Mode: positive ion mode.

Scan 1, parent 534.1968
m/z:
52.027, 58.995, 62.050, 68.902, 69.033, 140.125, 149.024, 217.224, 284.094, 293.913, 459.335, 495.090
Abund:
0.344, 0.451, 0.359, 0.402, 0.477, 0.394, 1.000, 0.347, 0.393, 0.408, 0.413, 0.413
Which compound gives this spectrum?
Composition C26H32NO11+; not identified further. This scan alone may not settle the call. tR 17.1 min.

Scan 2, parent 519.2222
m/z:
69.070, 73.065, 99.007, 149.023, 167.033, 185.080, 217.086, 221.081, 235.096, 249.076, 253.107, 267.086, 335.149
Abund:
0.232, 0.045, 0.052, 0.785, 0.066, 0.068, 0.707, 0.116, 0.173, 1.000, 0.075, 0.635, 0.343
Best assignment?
Ranked ion formulas (unconfirmed): C27H35O10+ (score 0.90, explains 94%). Assuming C27H35O10+: assigned ions: 335.149 C18H23O6+, 267.086 C13H15O6+, 253.107 C13H17O5+, 249.076 C13H13O5+, 235.096 C13H15O4+, 221.081 C12H13O4+, 217.086 C13H13O3+, 185.080 C9H13O4+, 167.033 C8H7O4+, 149.023 C8H5O3+, 99.007 C4H3O3+, 73.065 C4H9O+, 69.070 C5H9+. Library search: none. tR 17.3 min.

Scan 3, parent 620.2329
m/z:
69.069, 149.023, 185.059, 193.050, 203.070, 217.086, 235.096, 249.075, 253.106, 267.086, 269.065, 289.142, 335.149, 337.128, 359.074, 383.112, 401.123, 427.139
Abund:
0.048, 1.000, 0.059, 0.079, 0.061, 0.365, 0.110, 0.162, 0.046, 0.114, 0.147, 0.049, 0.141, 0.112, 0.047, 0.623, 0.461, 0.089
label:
C5H9+, C8H5O3+, C12H9O2+, C10H9O4+, C12H11O3+, C13H13O3+, C13H15O4+, C13H13O5+, -, C13H15O6+, C12H13O7+, C17H21O4+, C18H23O6+, C17H21O7+, C18H15O8+, C21H19O7+, C21H21O8+, C23H23O8+ (C7H15NO5 lost)
Identity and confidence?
Likely formula C30H34O13 ([M+NH4]+, ion C30H38NO13+). tR 17.3 min.

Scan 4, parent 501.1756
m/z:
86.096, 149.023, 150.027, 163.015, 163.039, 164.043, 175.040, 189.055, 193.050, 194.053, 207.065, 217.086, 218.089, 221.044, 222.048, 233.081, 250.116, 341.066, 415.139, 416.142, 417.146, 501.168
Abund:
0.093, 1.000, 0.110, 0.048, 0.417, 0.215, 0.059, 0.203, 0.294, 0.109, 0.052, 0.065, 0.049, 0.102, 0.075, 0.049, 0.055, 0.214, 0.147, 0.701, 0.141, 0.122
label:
-, C8H5O3+, -, -, C9H7O3+, -, -, C11H9O3+, C10H9O4+, -, C11H11O4+, C13H13O3+, -, C11H9O5+, -, C13H13O4+, -, C18H13O7+ (C8H16O3 lost), C22H23O8+ (C4H6O2 lost), -, -, -
What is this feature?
Ion formula probably C26H29O10+. tR 17.1 min.

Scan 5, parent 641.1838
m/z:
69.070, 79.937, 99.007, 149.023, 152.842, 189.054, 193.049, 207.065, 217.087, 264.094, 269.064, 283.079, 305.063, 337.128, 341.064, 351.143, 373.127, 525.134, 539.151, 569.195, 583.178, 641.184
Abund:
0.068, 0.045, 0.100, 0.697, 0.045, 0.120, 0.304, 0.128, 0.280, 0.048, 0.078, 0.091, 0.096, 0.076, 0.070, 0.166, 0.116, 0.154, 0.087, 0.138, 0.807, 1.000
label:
C5H9+, -, C4H3O3+, C8H5O3+, -, C11H9O3+, C10H9O4+, C11H11O4+, -, -, C12H13O7+, C11H16NaO7+, C13H14NaO7+, C17H21O7+, C16H14NaO7+, C18H23O7+, -, -, C26H28NaO11+ (C4H6O3 lost), -, -, C30H34NaO14+ (precursor)
Best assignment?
Likely formula C30H34O14 ([M+Na]+, ion C30H34NaO14+). tR 17.2 min.

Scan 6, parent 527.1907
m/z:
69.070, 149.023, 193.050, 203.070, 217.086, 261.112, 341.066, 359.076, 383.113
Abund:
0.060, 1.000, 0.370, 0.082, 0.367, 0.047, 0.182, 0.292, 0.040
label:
C5H9+, C8H5O3+, C10H9O4+, C12H11O3+, C13H13O3+, C15H17O4+, C18H13O7+ (C10H18O3 lost), C18H15O8+ (C10H16O2 lost), C21H19O7+ (C7H12O3 lost)
Annotation?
Ion formula probably C28H31O10+. tR 17.2 min.

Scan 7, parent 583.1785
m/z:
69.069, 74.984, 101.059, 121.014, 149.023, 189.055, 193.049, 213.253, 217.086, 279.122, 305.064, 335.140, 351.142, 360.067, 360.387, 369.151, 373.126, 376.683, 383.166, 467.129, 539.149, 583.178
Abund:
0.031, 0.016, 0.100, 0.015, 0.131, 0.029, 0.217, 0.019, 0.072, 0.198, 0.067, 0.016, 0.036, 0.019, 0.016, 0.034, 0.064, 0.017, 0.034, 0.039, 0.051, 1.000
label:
C5H9+, C3NaO+, C5H9O2+, C3H5O5+, C8H5O3+, C11H9O3+, C10H9O4+, -, C13H13O3+, C15H19O5+, C15H13O7+, C23H20NaO+, C18H23O7+, -, -, C16H26NaO8+, C18H22NaO7+, -, -, C23H24NaO9+ (C5H8O3 lost), -, C28H32NaO12+ (precursor)
What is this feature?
Likely formula C28H32O12 ([M+Na]+, ion C28H32NaO12+). tR 17.2 min.

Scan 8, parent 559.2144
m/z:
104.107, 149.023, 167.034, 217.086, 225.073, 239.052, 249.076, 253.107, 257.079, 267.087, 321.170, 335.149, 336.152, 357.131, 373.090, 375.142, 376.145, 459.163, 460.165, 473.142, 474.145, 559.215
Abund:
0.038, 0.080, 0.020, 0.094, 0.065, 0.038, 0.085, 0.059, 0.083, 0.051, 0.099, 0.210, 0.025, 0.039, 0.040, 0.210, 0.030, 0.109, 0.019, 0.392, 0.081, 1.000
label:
-, C8H5O3+, C8H7O4+, C13H13O3+, C9H14NaO5+, C9H12NaO6+, C13H13O5+, C13H17O5+, C13H14NaO4+, C13H15O6+, C18H25O5+, C18H23O6+, -, C18H22NaO6+, C17H18NaO8+ (C10H18O3 lost), C18H24NaO7+ (C9H12O4 lost), -, -, -, C22H26NaO10+ (C5H10O lost), -, C27H36NaO11+ (precursor)
Best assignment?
Likely formula C27H36O11 ([M+Na]+, ion C27H36NaO11+). tR 17.3 min.

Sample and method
Source given for the study: environmental samples
Mass spectrometer: Q Exactive
Preparation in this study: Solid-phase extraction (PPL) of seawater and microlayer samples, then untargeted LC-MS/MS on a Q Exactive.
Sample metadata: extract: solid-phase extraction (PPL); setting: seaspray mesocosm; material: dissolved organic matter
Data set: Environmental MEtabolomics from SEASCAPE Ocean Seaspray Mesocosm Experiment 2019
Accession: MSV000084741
